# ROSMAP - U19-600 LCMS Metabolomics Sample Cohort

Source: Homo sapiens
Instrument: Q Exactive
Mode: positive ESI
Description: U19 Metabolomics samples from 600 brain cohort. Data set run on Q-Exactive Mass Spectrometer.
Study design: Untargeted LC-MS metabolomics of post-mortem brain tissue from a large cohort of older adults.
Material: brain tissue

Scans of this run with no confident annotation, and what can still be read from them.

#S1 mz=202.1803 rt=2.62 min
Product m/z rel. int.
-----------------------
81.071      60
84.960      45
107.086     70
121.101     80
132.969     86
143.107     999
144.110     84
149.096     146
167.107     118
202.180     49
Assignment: C11H24NO2+; most likely C11H24NO2 as [M]+. No structure assigned. Estimated probability 0.75.
Fragment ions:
81.071 = C6H9+
107.086 = C8H11+ loss of C3H13NO2
121.101 = C9H13+ loss of C2H11NO2
143.107 = C8H15O2+ loss of C3H9N
202.180 = precursor
Structure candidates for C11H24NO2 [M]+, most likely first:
Hexanoylcholine, CCCCCC(=O)OCC[N+](C)(C)C: 18%
2-(2,3-dimethylbutanoyloxy)ethyl-trimethylazanium, CC(C)C(C)C(=O)OCC[N+](C)(C)C: 4%
not listed: 78%

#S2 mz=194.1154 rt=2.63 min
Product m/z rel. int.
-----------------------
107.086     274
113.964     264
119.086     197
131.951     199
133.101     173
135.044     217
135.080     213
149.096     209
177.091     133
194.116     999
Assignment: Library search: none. No formula scored well.

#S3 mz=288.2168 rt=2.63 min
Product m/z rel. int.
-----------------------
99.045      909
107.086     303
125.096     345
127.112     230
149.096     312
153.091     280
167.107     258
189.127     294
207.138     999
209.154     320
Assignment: C15H30NO4+; most likely C15H26O4 as [M+NH4]+. No structure assigned. Estimated probability 0.79.
Fragment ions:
99.045 = C5H7O2+
107.086 = C8H11+
125.096 = C8H13O+
127.112 = C8H15O+
149.096 = C10H13O+
153.091 = C9H13O2+
189.127 = C13H17O+ loss of C2H13NO3
207.138 = C13H19O2+ loss of C2H11NO2
209.154 = C13H21O2+ loss of C2H9NO2

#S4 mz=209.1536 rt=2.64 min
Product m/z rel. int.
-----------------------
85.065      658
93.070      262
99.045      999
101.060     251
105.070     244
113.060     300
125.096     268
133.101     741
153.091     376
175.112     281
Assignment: C13H21O2+; most likely C13H20O2 as [M+H]+. No structure assigned. Estimated probability 0.77.
Fragment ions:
85.065 = C5H9O+
93.070 = C7H9+
99.045 = C5H7O2+
101.060 = C5H9O2+
105.070 = C8H9+
113.060 = C6H9O2+ loss of C7H12
125.096 = C8H13O+ loss of C5H8O
133.101 = C10H13+ loss of C3H8O2
153.091 = C9H13O2+ loss of C4H8
175.112 = C12H15O+ loss of CH6O

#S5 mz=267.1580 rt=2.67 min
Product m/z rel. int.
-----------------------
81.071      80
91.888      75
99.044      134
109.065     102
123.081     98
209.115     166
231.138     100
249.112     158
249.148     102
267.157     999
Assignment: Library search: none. No formula scored well. Precursor loses H2O to 249.148, 2 H2O to 231.138. Small ions: 123.081 C8H11O+, 109.065 C7H9O+, 99.044 C5H7O2+, 81.071 C6H9+.

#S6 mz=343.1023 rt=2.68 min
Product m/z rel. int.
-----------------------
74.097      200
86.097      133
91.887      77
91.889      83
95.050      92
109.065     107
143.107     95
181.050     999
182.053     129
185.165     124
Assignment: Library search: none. No formula scored well. Precursor loses C6H10O5 to 181.050. Small ions: 143.107 C8H15O2+, 109.065 C7H9O+, 95.050 C6H7O+, 86.097 C5H12N+.

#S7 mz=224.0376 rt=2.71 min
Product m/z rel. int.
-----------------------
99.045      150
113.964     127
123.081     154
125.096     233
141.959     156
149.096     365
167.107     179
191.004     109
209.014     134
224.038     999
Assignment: Ion formula C10H10NO3S+; adduct and structure open. A better scan would help confirm this.

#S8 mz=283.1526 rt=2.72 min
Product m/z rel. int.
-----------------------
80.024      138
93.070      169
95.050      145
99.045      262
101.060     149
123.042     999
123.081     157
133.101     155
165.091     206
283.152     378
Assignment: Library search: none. No formula scored well. Small ions: 133.101 C10H13+, 123.081 C8H11O+, 101.060 C5H9O2+, 99.045 C5H7O2+, 95.050 C6H7O+, 93.070 C7H9+.

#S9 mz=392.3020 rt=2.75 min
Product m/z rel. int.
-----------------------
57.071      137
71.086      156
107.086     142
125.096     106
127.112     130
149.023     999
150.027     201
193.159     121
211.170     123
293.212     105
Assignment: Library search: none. No formula scored well. Small ions: 149.023 C8H5O3+, 127.112 C8H15O+, 125.096 C8H13O+, 107.086 C8H11+.

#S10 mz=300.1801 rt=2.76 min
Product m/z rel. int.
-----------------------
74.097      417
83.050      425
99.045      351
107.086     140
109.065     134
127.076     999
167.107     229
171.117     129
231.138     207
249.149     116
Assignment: Best ion formula, uncertain: C15H26NO5+. Estimated probability 0.68.
Fragment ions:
74.097 = C4H12N+
83.050 = C5H7O+
99.045 = C5H7O2+
107.086 = C8H11+
109.065 = C7H9O+
127.076 = C7H11O2+
167.107 = C10H15O2+
171.117 = C13H15+

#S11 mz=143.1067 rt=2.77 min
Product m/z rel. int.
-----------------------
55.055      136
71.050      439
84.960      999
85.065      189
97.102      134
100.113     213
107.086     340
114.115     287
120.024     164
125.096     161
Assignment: C8H15O2+; most likely C8H14O2 as [M+H]+. No structure assigned. Much of the strong signal is not assigned to this ion.

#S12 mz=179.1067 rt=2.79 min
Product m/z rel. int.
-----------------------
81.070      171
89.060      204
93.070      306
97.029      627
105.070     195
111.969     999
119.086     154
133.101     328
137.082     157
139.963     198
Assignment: Ion formula C11H15O2+; adduct and structure open. Estimated probability 0.99.
Fragment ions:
81.070 = C6H9+ loss of C5H6O2
93.070 = C7H9+ loss of C4H6O2
97.029 = C5H5O2+ loss of C6H10
105.070 = C8H9+ loss of C3H6O2
119.086 = C9H11+ loss of C2H4O2
133.101 = C10H13+ loss of CH2O2

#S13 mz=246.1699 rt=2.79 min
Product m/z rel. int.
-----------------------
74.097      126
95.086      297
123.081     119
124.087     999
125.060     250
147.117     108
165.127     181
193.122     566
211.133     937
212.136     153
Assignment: C12H24NO4+; most likely C12H20O4 as [M+NH4]+. No structure assigned. Estimated probability 0.98.
Fragment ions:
95.086 = C7H11+
123.081 = C8H11O+
125.060 = C7H9O2+
147.117 = C11H15+ loss of CH9NO4
165.127 = C11H17O+ loss of CH7NO3
193.122 = C12H17O2+ loss of 2 H2O + NH3
211.133 = C12H19O3+ loss of H2O + NH3

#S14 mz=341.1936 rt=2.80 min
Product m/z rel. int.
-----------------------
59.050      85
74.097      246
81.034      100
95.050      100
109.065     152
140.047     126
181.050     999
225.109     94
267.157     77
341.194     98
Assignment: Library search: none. No formula scored well. Small ions: 109.065 C7H9O+, 95.050 C6H7O+, 81.034 C5H5O+.

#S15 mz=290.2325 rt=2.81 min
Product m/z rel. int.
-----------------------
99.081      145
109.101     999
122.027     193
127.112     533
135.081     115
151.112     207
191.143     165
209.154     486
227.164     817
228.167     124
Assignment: C15H32NO4+; most likely C15H28O4 as [M+NH4]+. No structure assigned. Estimated probability 0.83.
Fragment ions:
99.081 = C6H11O+
109.101 = C8H13+
127.112 = C8H15O+
135.081 = C9H11O+
151.112 = C10H15O+
191.143 = C13H19O+ loss of C2H13NO3
209.154 = C13H21O2+ loss of C2H11NO2
227.164 = C13H23O3+ loss of C2H9NO

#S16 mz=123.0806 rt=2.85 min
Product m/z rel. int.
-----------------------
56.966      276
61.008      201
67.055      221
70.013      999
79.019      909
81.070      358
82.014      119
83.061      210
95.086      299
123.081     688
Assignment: Ion formula C8H11O+; adduct and structure open. May be an in-source fragment. Estimated probability 1.00.
Fragment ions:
67.055 = C5H7+ loss of C3H4O
79.019 = C5H3O+ loss of C3H8
81.070 = C6H9+ loss of C2H2O
95.086 = C7H11+ loss of CO
123.081 = precursor

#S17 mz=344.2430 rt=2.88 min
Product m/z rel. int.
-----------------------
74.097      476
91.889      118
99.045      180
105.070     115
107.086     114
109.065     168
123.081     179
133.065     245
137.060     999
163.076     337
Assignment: Best ion formula, uncertain: C18H34NO5+. Estimated probability 0.75.
Fragment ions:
99.045 = C5H7O2+
105.070 = C8H9+
107.086 = C8H11+
109.065 = C7H9O+
123.081 = C8H11O+
133.065 = C9H9O+
137.060 = C8H9O2+
163.076 = C10H11O2+

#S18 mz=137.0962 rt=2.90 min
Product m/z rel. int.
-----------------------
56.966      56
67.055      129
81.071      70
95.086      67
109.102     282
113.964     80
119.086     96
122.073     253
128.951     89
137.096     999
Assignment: C9H13O+; most likely C9H12O as [M+H]+. No structure assigned. Estimated probability 0.73.
Fragment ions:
67.055 = C5H7+ loss of C4H6O
81.071 = C6H9+ loss of C3H4O
95.086 = C7H11+ loss of C2H2O
109.102 = C8H13+ loss of CO
119.086 = C9H11+ loss of H2O
122.073 = C8H10O+•
137.096 = precursor

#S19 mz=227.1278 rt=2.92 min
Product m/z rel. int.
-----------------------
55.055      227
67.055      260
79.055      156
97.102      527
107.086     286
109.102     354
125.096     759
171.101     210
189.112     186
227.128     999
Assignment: C12H19O4+; most likely C12H18O4 as [M+H]+. No structure assigned. Estimated probability 0.73.
Fragment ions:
55.055 = C4H7+
67.055 = C5H7+
79.055 = C6H7+
97.102 = C7H13+
107.086 = C8H11+
109.102 = C8H13+
125.096 = C8H13O+
171.101 = C9H15O3+ loss of C3H4O
189.112 = C9H17O4+ loss of C3H2
227.128 = precursor

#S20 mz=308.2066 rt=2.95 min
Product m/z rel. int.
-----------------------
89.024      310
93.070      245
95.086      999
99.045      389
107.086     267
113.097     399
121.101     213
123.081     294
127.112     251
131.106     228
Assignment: C14H30NO6+; most likely C14H26O6 as [M+NH4]+. No structure assigned. A better scan would help confirm this. Estimated probability 0.85.
Fragment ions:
89.024 = C3H5O3+
93.070 = C7H9+
95.086 = C7H11+
99.045 = C5H7O2+
107.086 = C8H11+
113.097 = C7H13O+
121.101 = C9H13+
123.081 = C8H11O+
127.112 = C8H15O+
131.106 = C7H15O2+

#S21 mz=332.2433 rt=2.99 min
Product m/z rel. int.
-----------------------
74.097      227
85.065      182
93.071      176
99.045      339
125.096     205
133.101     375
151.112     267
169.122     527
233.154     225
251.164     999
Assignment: Best ion formula, uncertain: C17H34NO5+. Estimated probability 0.81.
Fragment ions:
85.065 = C5H9O+
93.071 = C7H9+
99.045 = C5H7O2+
125.096 = C8H13O+
133.101 = C10H13+
151.112 = C10H15O+
169.122 = C10H17O2+
233.154 = C15H21O2+ loss of C2H13NO3
251.164 = C15H23O3+ loss of C2H11NO2

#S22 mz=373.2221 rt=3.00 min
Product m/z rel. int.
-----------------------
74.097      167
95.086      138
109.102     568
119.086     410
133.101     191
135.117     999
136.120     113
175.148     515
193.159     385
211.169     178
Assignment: C19H33O7+; most likely C19H32O7 as [M+H]+. No structure assigned. Likely class: Fatty Acyls. Estimated probability 0.98.
Fragment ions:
95.086 = C7H11+
109.102 = C8H13+
119.086 = C9H11+
133.101 = C10H13+
135.117 = C10H15+
175.148 = C13H19+
193.159 = C13H21O+
211.169 = C13H23O2+
Structure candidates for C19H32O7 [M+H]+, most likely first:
CC1=CC(=O)CC(C)(C)C1CCC(C)OC1OC(CO)C(O)C(O)C1O: 12%
not listed: 88%

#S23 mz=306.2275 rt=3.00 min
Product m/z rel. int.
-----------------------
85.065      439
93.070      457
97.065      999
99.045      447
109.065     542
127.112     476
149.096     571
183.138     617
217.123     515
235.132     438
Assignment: Best ion formula, uncertain: C15H32NO5+. Estimated probability 0.55.
Fragment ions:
85.065 = C5H9O+
93.070 = C7H9+
97.065 = C6H9O+
99.045 = C5H7O2+
109.065 = C7H9O+
127.112 = C8H15O+
149.096 = C10H13O+

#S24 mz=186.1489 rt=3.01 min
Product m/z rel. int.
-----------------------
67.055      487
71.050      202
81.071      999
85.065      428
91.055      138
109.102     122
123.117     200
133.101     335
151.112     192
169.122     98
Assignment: C10H20NO2+; most likely C10H16O2 as [M+NH4]+. No structure assigned. Estimated probability 0.78.
Fragment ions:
67.055 = C5H7+
71.050 = C4H7O+
81.071 = C6H9+
85.065 = C5H9O+
91.055 = C7H7+ loss of C3H13NO2
109.102 = C8H13+ loss of C2H7NO2
123.117 = C9H15+ loss of CH5NO2
133.101 = C10H13+ loss of 2 H2O + NH3
151.112 = C10H15O+ loss of H2O + NH3
169.122 = C10H17O2+ loss of NH3

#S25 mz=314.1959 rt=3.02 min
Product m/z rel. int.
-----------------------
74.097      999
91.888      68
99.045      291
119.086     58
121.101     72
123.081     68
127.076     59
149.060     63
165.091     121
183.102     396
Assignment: Best ion formula, uncertain: C16H28NO5+. Estimated probability 0.59.
Fragment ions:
99.045 = C5H7O2+
119.086 = C9H11+
121.101 = C9H13+
123.081 = C8H11O+
127.076 = C7H11O2+
149.060 = C9H9O2+
165.091 = C10H13O2+
183.102 = C10H15O3+

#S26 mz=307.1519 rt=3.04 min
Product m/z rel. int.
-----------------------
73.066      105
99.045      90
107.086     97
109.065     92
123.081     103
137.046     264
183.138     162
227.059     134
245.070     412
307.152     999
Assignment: Best ion formula, uncertain: C15H24NaO5+. Estimated probability 0.76.
Fragment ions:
73.066 = C4H9O+
99.045 = C5H7O2+
107.086 = C8H11+
109.065 = C7H9O+
123.081 = C8H11O+
183.138 = C11H19O2+
307.152 = precursor
Structure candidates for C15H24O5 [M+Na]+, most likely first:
Dihydroartemisinin, CC1CCC2C(C)C(O)OC3OC4(C)CCC1C32OO4: 21%
Merulin B, (rel)-, CC1(C)CCC(=O)C2(C)OOC3CC12CCC3(O)CO: 6%
not listed: 73%

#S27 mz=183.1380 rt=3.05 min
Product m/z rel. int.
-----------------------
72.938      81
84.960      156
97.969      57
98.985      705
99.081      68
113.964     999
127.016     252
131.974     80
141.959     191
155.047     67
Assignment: C11H19O2+; most likely C11H18O2 as [M+H]+. No structure assigned. Much of the strong signal is not assigned to this ion.

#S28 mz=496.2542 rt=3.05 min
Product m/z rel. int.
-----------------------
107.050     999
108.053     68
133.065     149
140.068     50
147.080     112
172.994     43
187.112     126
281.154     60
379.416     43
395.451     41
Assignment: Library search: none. Tentative formulas, best first: C25H38NO9+ (score 0.35, explains 48%). Small ions: 147.080 C10H11O+, 133.065 C9H9O+, 107.050 C7H7O+.

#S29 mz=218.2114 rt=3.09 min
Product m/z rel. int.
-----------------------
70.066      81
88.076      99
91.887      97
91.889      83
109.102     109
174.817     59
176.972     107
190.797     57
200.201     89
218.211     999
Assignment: Ion formula C12H28NO2+; adduct and structure open.

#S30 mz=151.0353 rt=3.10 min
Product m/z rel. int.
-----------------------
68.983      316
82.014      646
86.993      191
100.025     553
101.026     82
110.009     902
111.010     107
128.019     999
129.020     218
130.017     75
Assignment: Reads as magnesium adduct ion (MgC5H7N2O2+). Estimated probability 0.79.

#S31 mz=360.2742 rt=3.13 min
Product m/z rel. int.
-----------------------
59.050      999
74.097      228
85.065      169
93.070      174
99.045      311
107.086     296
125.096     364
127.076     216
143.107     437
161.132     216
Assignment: Best ion formula, uncertain: C19H38NO5+. Estimated probability 0.77.
Fragment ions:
59.050 = C3H7O+
85.065 = C5H9O+
93.070 = C7H9+
99.045 = C5H7O2+
107.086 = C8H11+
125.096 = C8H13O+
127.076 = C7H11O2+
143.107 = C8H15O2+
161.132 = C12H17+

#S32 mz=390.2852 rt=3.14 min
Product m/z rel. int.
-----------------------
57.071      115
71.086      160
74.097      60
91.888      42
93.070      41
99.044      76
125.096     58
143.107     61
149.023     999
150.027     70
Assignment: Ion formula C20H40NO6+; adduct and structure open. A better scan would help confirm this. Estimated probability 0.91.
Fragment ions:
57.071 = C4H9+
71.086 = C5H11+
93.070 = C7H9+
99.044 = C5H7O2+
125.096 = C8H13O+
143.107 = C8H15O2+
149.023 = C8H5O3+

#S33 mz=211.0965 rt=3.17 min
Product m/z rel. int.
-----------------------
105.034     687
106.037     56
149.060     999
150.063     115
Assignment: [M+H]+ of C11H14O4, probably 2-(2-Hydroxyethoxy)ethyl benzoate, O=C(OCCOCCO)c1ccccc1. Likely class: Benzene and substituted derivatives. Estimated probability 0.76.
Fragment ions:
105.034 = C7H5O+ benzoyl
149.060 = C9H9O2+ (piece *CCOC(=O)c1ccccc1)
Structure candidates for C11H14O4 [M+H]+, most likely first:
2-(2-Hydroxyethoxy)ethyl benzoate, O=C(OCCOCCO)c1ccccc1: 76%
not listed: 24%

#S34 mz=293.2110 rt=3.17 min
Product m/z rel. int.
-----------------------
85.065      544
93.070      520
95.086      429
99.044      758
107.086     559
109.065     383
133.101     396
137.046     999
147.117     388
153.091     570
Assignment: C18H29O3+; most likely C18H28O3 as [M+H]+. No structure assigned. Estimated probability 0.89.
Fragment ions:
85.065 = C5H9O+
93.070 = C7H9+
95.086 = C7H11+
99.044 = C5H7O2+
107.086 = C8H11+
109.065 = C7H9O+
133.101 = C10H13+
147.117 = C11H15+
153.091 = C9H13O2+
